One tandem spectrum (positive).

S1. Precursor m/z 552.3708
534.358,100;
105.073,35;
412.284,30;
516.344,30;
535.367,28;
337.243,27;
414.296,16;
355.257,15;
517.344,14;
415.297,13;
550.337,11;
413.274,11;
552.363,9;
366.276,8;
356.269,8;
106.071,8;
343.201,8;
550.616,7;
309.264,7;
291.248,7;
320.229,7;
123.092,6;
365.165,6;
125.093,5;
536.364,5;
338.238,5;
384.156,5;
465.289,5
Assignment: Neutral losses: H2O to 534.358, 2 H2O to 516.344. Fragments with one fitting formula: 123.092 C7H11N2+. No formula scored well. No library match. RT = 24.4 min

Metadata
Organism: Streptomyces
Acquired on: micrOTOF-Q II
Preparation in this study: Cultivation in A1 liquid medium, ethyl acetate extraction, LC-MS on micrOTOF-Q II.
This injection: medium: A1 liquid medium; strain: BRB-033; material: bacterial culture extract; extract: ethyl acetate; method: micrOTOF-Q II
Data set: Marine Bacteria from Sao / Brazil
Tags: Marine, Bacteria
